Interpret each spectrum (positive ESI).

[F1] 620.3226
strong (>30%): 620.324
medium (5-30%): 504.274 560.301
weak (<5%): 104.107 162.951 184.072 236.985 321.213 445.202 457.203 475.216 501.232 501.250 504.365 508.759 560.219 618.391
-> Precursor loses C2H4O2 to 560.301. Fragments with one fitting formula: 104.107 C5H14NO+. Commonly read as 104.107 (choline), though other structures fit. Observed at 1.8 min.

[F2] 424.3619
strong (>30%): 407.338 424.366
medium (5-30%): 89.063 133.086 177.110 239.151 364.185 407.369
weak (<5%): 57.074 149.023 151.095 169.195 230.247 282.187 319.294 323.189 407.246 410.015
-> Tentatively Laureth-5, CCCCCCCCCCCCOCCOCCOCCOCCOCCO or a related isomer (C22H46O6, [M+NH4]+). The call may need more than this one scan. Confidence 0.52. Observed at 1.8 min.
Peak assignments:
- 230.247 C14H32NO+
- 407.338 C22H47O6+ loss of NH3
- 424.366 precursor
Structure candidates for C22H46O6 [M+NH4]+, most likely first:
- Laureth-5, CCCCCCCCCCCCOCCOCCOCCOCCOCCO: 0.48
- other: 0.52

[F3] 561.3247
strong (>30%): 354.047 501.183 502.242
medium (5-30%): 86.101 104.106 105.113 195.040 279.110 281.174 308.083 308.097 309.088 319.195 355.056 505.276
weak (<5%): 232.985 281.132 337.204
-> Fragments with one fitting formula: 105.113 C3H13N4+, 104.106 C5H14NO+. Observed at 1.8 min.

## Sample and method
Study organism: Homo sapiens/Rattus norvegicus
Method: QTOF positive mode
Project: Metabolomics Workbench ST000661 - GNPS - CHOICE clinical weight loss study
